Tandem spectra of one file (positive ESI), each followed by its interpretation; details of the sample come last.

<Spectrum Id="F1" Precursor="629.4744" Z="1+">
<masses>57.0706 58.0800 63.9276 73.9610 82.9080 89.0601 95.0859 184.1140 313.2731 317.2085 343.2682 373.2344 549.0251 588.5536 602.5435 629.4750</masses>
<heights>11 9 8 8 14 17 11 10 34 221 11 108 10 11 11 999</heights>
<assignment>"C4H9+" "" "" "" "" "" "C7H11+" "" "C19H37O3+" "C18H30NaO3+" "" "C21H34NaO4+" "" "" "" "C37H66NaO6+ (precursor)"</assignment>
</Spectrum>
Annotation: Tentative composition C37H66NaO6+. RT = 8.1 min

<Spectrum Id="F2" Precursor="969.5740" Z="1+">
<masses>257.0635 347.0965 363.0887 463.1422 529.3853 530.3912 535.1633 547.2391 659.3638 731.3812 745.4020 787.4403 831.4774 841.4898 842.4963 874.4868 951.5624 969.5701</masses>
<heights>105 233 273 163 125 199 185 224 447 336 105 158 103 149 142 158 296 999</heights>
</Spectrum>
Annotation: Mass differences fit H2O to 951.5624. RT = 8.2 min

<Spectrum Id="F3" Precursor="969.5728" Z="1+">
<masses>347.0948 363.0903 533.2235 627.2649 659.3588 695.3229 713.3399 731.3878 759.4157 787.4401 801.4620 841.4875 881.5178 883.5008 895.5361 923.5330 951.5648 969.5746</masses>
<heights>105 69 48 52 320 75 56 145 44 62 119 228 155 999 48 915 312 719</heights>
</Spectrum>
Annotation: Mass differences fit H2O to 951.5648, C2H6O to 923.5330. RT = 8.3 min

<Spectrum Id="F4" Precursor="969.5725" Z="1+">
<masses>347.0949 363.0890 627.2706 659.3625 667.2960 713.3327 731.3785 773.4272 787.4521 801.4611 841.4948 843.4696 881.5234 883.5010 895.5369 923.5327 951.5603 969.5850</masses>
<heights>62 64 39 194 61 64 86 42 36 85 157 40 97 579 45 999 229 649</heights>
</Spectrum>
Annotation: Mass differences fit H2O to 951.5603, C2H6O to 923.5327. RT = 8.3 min

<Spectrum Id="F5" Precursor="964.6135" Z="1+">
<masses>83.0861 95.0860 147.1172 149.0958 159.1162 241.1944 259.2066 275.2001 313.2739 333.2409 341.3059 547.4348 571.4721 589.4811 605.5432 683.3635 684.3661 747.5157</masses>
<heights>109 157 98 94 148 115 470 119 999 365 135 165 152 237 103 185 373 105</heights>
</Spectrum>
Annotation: Small ions: 159.1162 C12H15+, 147.1172 C11H15+, 95.0860 C7H11+, 83.0861 C6H11+. RT = 8.3 min

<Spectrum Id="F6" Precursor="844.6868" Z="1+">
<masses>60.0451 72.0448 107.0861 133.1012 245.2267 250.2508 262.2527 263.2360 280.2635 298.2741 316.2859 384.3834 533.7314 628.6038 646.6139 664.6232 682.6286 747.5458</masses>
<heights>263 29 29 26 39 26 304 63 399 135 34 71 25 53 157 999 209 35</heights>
<assignment>"C2H6NO+" "" "" "" "" "" "C18H32N+" "C18H31O+" "C18H34NO+" "C18H36NO2+" "" "C24H50NO2+" "" "" "C42H80NO3+" "C42H82NO4+" "C46H82O3+•" ""</assignment>
</Spectrum>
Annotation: Tentatively the lipid HexCer 42:1;O4 (C48H93NO10, [M+H]+). Estimated probability 0.60. RT = 8.3 min

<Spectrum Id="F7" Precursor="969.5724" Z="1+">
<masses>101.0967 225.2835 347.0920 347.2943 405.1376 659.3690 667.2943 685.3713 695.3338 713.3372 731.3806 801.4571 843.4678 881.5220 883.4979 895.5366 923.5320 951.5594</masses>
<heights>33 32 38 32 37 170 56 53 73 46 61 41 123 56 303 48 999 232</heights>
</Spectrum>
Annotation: Mass differences fit H2O to 951.5594, C2H6O to 923.5320. RT = 8.3 min

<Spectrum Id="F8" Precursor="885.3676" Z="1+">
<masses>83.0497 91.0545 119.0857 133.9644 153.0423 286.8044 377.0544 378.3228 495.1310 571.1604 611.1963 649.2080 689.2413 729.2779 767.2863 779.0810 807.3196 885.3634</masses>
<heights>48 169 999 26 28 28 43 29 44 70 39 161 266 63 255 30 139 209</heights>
<assignment>"C5H7O+" "C7H7+" "C9H11+" "" "" "" "C14H19O8P2+" "" "" "C36H29O3P2+" "" "C42H35O3P2+" "C38H43O8P2+" "C41H47O8P2+" "C51H45O3P2+" "" "C47H53O8P2+" "C53H59O8P2+ (precursor)"</assignment>
</Spectrum>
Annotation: [M+H]+ of C53H58O8P2; best candidate, uncertain: CC(C)(c1ccccc1)c1ccc(OP2(=O)OCC3(CO2)COP(=O)(Oc2ccc(C(C)(C)c4ccccc4)cc2C(C)(C)c2ccccc2)OC3)c(C(C)(C)c2ccccc2)c1. This scan alone may not settle the call. Estimated probability 0.64. RT = 8.3 min.
Structure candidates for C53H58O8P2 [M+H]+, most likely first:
CC(C)(c1ccccc1)c1ccc(OP2(=O)OCC3(CO2)COP(=O)(Oc2ccc(C(C)(C)c4ccccc4)cc2C(C)(C)c2ccccc2)OC3)c(C(C)(C)c2ccccc2)c1 64%
other 36%

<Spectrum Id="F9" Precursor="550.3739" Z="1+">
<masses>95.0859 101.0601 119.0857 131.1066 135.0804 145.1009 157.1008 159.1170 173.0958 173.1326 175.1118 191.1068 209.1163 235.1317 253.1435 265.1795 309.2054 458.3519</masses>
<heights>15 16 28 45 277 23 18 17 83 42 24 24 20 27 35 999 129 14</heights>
<assignment>"" "" "" "C7H15O2+" "C9H11O+" "" "" "" "C12H13O+" "C13H17+" "" "" "" "" "" "C16H25O3+" "C18H29O4+" ""</assignment>
</Spectrum>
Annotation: [M+NH4]+ of C31H48O7; best candidate, uncertain: CCCCOCCOCC(O)COc1ccc(C(C)(C)c2ccc(OCC(O)COCCCC)cc2)cc1. Class: Benzene and substituted derivatives. Estimated probability 0.65. RT = 8.4 min.
Structure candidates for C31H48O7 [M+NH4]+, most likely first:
CCCCOCCOCC(O)COc1ccc(C(C)(C)c2ccc(OCC(O)COCCCC)cc2)cc1 65%
CC(C)COCCOCC(O)COc1ccc(C(C)(C)c2ccc(OCC(O)COCC(C)C)cc2)cc1 (in silico) 3%
other 32%

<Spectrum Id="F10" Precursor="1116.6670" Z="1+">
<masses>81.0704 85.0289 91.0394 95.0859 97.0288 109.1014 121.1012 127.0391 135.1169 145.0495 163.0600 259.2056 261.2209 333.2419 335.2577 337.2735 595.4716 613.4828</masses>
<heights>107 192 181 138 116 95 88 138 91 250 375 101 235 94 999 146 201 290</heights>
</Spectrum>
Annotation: Small ions: 135.1169 C10H15+, 127.0391 C6H7O3+, 121.1012 C9H13+, 109.1014 C8H13+, 97.0288 C5H5O2+, 95.0859 C7H11+, 91.0394 C3H7O3+, 85.0289 C4H5O2+, 81.0704 C6H9+. RT = 8.4 min

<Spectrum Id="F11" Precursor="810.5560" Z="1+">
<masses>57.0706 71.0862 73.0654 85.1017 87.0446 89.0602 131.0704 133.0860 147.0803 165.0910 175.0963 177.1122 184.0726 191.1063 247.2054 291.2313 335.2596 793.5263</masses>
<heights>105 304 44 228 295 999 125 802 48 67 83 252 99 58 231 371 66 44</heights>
<assignment>"C4H9+" "C5H11+" "C4H9O+" "C6H13+" "C4H7O2+" "C4H9O2+" "C6H11O3+" "C6H13O3+" "C10H11O+" "C10H13O2+" "C8H15O4+" "C8H17O4+" "" "C12H15O2+" "C17H27O+" "C19H31O2+" "C21H35O3+" ""</assignment>
</Spectrum>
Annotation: [M+NH4]+ of C41H76O14; a weak lead is CCCCCCCCCc1ccc(OCCOCCOCCOCCOCCOCCOCCOCCOCCOCCOCCOCCOCCO)cc1 or something close to it. Estimated probability 0.52. RT = 8.4 min.
Structure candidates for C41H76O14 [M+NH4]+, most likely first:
CCCCCCCCCc1ccc(OCCOCCOCCOCCOCCOCCOCCOCCOCCOCCOCCOCCOCCO)cc1 23%
CCCCCCC(C)(C)c1ccc(OCCOCCOCCOCCOCCOCCOCCOCCOCCOCCOCCOCCOCCO)cc1 5%
CCC(C)CCC(CC)c1ccc(OCCOCCOCCOCCOCCOCCOCCOCCOCCOCCOCCOCCOCCO)cc1 5%
CCCCCC(C)(CC)c1ccc(OCCOCCOCCOCCOCCOCCOCCOCCOCCOCCOCCOCCOCCO)cc1 3%
other 64%

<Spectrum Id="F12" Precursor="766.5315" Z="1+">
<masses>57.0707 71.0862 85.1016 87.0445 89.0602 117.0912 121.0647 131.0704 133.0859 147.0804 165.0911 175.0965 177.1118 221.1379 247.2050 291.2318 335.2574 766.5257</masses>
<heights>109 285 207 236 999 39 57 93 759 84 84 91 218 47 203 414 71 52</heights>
<assignment>"C4H9+" "C5H11+" "C6H13+" "C4H7O2+" "C4H9O2+" "" "C8H9O+" "C6H11O3+" "C6H13O3+" "C10H11O+" "C10H13O2+" "C8H15O4+" "C8H17O4+" "C10H21O5+" "C17H27O+" "C19H31O2+" "C21H35O3+" "C39H76NO13+ (precursor)"</assignment>
</Spectrum>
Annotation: [M+NH4]+ of C39H72O13; a weak lead is CCCCCCCCCc1ccc(OCCOCCOCCOCCOCCOCCOCCOCCOCCOCCOCCOCCO)cc1 or something close to it. Estimated probability 0.52. RT = 8.5 min.
Structure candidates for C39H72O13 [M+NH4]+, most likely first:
CCCCCCCCCc1ccc(OCCOCCOCCOCCOCCOCCOCCOCCOCCOCCOCCOCCO)cc1 33%
CCCCCCC(C)(C)c1ccc(OCCOCCOCCOCCOCCOCCOCCOCCOCCOCCOCCOCCO)cc1 4%
other 63%

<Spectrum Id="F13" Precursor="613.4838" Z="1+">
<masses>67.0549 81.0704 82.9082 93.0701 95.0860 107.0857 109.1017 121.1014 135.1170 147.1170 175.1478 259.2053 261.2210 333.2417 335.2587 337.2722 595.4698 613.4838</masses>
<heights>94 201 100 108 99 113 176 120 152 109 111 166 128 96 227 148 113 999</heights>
<assignment>"C5H7+" "C6H9+" "" "C7H9+" "C7H11+" "C8H11+" "C8H13+" "C9H13+" "C10H15+" "C11H15+" "C13H19+" "C18H27O+" "C18H29O+" "C21H33O3+" "C21H35O3+" "" "C39H63O4+" "C39H65O5+ (precursor)"</assignment>
</Spectrum>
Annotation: Ion C39H65O5+, likely [M+H]+ of C39H64O5; structure open. Estimated probability 0.82. RT = 8.5 min

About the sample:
Species named by the depositors: Viridiplantae
Instrument: Orbitrap Fusion
Study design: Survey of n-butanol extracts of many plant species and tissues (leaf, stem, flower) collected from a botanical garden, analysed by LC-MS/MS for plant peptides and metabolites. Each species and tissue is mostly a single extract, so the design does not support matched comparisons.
Material: stem
Setting: botanical garden, adult live plants
Study: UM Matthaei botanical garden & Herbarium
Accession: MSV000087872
